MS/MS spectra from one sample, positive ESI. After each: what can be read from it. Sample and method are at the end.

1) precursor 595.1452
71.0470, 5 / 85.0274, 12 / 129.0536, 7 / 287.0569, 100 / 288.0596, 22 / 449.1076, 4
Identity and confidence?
[M+H]+ of C30H26O13; a weak lead is Tiliroside, O=C(C=Cc1ccc(O)cc1)OCC1OC(Oc2c(-c3ccc(O)cc3)oc3cc(O)cc(O)c3c2=O)C(O)C(O)C1O or something close to it. RT 368 s.
Ranked candidates for C30H26O13 [M+H]+: Tiliroside, O=C(C=Cc1ccc(O)cc1)OCC1OC(Oc2c(-c3ccc(O)cc3)oc3cc(O)cc(O)c3c2=O)C(O)C(O)C1O: 38%; none of these: 62%
Peak assignments: 449.1076 C21H21O11+; 287.0569 C15H11O6+; 129.0536 C6H9O3+; 85.0274 C4H5O2+

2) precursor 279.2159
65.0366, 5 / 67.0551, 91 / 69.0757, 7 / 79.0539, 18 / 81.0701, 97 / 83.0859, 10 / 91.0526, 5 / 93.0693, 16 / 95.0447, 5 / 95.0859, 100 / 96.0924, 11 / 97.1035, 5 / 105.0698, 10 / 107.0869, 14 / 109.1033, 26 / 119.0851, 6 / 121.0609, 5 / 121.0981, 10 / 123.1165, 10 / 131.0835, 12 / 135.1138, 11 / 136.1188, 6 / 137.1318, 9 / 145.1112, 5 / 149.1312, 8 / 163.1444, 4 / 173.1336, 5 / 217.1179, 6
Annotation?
Ion formula probably C14H31O5+. The call may need more than this one scan. RT 947 s.
Peak assignments: 149.1312 C11H17+; 137.1318 C10H17+; 131.0835 C10H11+; 123.1165 C9H15+; 119.0851 C9H11+; 107.0869 C8H11+; 105.0698 C8H9+; 95.0859 C7H11+; 93.0693 C7H9+; 91.0526 C7H7+; 83.0859 C6H11+; 81.0701 C6H9+; 79.0539 C6H7+; 67.0551 C5H7+; 65.0366 C5H5+

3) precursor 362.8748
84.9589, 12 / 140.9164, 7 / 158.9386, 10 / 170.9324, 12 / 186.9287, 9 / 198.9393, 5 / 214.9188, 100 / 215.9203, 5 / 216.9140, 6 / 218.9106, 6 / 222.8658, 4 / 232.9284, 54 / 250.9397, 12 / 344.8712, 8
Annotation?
Reads as inorganic or metal-containing ion. RT 44 s.

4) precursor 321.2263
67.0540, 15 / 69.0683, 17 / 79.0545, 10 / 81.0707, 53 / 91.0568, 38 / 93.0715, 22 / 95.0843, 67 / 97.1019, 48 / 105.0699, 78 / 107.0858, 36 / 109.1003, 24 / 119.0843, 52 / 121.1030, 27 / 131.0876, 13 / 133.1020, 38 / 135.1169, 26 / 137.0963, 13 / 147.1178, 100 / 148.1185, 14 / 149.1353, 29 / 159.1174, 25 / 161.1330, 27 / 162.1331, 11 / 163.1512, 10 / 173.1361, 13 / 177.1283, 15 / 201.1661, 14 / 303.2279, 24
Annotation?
Ion C16H33O6+, likely [M+H]+ of C16H32O6; structure open. This scan alone may not settle the call. RT 962 s.
Peak assignments: 161.1330 C12H17+; 159.1174 C12H15+; 147.1178 C11H15+; 137.0963 C9H13O+; 135.1169 C10H15+; 133.1020 C10H13+; 119.0843 C9H11+; 109.1003 C8H13+; 107.0858 C8H11+; 105.0699 C8H9+; 97.1019 C7H13+; 95.0843 C7H11+; 93.0715 C7H9+; 81.0707 C6H9+; 79.0545 C6H7+; 69.0683 C5H9+; 67.0540 C5H7+

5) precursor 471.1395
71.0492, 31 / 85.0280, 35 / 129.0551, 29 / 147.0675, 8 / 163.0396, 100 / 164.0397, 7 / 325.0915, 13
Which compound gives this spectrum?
Reads as metal adduct ion. RT 352 s.

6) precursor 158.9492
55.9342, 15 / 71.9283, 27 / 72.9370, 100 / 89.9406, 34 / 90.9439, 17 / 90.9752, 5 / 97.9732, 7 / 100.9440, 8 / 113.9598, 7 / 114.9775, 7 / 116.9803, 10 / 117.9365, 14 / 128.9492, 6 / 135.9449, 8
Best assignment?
Reads as inorganic or metal-containing ion. RT 1668 s.

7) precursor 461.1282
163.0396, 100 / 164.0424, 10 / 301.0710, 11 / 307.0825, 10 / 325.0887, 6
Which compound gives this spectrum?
Ion formula probably C19H25O13+. RT 407 s.
Peak assignments: 325.0887 C15H17O8+; 307.0825 C15H15O7+; 301.0710 C16H13O6+; 163.0396 C9H7O3+

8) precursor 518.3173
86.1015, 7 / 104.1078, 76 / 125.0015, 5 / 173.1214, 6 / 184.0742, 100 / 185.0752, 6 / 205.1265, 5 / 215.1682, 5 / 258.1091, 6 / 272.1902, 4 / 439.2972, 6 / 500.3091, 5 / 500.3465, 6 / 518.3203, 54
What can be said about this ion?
Ion C26H49NO7P+, likely [M+H]+ of C26H48NO7P; structure open. Likely class: Glycerophospholipids. RT 862 s.
Peak assignments: 518.3203 C26H49NO7P+ precursor; 500.3091 C26H47NO6P+; 439.2972 C25H44O4P+; 258.1091 C8H21NO6P+; 125.0015 C2H6O4P+; 104.1078 C5H14NO+

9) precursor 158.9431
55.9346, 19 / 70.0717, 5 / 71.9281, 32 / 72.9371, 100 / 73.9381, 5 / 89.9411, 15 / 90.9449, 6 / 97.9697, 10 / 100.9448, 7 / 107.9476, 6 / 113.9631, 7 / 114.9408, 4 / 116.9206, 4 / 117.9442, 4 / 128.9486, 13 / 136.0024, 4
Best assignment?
Reads as inorganic or metal-containing ion. RT 1670 s.

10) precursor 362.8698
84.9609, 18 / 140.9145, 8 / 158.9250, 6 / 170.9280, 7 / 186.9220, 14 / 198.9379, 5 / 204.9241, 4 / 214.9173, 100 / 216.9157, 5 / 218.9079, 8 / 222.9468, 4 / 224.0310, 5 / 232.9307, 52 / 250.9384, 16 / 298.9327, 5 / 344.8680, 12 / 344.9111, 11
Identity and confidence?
Reads as inorganic or metal-containing ion. RT 44 s.

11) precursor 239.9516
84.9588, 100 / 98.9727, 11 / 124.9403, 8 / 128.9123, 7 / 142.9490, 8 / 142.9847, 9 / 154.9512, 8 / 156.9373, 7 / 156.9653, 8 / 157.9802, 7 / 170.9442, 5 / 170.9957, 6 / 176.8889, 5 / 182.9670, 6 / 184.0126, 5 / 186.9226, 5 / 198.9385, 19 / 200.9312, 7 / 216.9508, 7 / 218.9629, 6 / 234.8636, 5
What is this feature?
Reads as inorganic or metal-containing ion. RT 45 s.

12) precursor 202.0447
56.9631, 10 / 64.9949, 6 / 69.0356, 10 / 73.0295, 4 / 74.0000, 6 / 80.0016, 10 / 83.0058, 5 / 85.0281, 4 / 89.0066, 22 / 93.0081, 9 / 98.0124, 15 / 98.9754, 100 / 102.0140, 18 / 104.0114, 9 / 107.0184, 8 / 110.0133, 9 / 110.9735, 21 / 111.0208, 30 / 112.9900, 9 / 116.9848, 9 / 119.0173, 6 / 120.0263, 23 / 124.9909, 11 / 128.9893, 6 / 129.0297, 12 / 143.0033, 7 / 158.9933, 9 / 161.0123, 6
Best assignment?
Reads as calcium adduct ion (CaC6H14N2OS+). RT 48 s.

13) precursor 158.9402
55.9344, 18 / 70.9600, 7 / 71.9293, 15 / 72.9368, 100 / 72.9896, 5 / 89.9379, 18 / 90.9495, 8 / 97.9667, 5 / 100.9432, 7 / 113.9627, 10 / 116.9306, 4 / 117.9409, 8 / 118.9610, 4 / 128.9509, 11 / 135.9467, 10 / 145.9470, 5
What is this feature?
Reads as inorganic or metal-containing ion. RT 1666 s.

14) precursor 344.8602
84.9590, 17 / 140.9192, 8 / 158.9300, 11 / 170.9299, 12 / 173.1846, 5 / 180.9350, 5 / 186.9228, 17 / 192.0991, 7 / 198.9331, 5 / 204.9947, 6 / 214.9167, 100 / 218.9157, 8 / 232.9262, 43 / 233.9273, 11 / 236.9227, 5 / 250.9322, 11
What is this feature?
Reads as inorganic or metal-containing ion. RT 43 s.

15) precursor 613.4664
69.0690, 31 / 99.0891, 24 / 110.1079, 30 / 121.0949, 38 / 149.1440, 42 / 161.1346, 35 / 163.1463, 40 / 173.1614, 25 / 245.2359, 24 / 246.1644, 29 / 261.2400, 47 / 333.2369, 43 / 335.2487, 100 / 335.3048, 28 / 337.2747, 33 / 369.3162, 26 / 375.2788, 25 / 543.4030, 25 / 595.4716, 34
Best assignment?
Ion formula probably C35H65O8+. This scan alone may not settle the call. RT 1408 s.

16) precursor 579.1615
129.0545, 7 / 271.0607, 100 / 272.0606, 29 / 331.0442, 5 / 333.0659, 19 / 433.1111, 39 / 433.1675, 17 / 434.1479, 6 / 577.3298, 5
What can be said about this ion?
[M+H]+ of C27H30O14; a weak lead is Isorhoifolin, CC1OC(OCC2OC(Oc3cc(O)c4c(=O)cc(-c5ccc(O)cc5)oc4c3)C(O)C(O)C2O)C(O)C(O)C1O or something close to it. RT 381 s.
Ranked candidates for C27H30O14 [M+H]+: Isorhoifolin, CC1OC(OCC2OC(Oc3cc(O)c4c(=O)cc(-c5ccc(O)cc5)oc4c3)C(O)C(O)C2O)C(O)C(O)C1O: 66%; none of these: 34%
Peak assignments: 433.1111 C21H21O10+; 333.0659 C9H17O13+; 331.0442 C16H11O8+; 271.0607 C15H11O5+; 129.0545 C6H9O3+

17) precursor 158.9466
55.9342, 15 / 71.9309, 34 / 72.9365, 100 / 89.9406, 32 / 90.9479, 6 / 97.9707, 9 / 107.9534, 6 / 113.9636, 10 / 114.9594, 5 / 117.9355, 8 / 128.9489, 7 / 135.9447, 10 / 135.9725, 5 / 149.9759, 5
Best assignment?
Reads as inorganic or metal-containing ion. RT 1678 s.

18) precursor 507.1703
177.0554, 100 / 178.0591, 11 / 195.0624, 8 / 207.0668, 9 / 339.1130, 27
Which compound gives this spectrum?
Ion C21H31O14+, likely [M+H]+ of C21H30O14; structure open. Likely class: Fatty Acyls. RT 461 s.
Peak assignments: 207.0668 C11H11O4+; 177.0554 C10H9O3+

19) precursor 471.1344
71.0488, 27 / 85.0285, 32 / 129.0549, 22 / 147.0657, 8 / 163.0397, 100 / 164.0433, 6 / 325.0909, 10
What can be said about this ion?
Reads as metal adduct ion. RT 354 s.

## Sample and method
Organism or sample type: Diocirea microphylla
Mass spectrometer: micrOTOF-Q II
Setting: eremean
Material: leaf extract
Phylogenetic clade: h3
Study: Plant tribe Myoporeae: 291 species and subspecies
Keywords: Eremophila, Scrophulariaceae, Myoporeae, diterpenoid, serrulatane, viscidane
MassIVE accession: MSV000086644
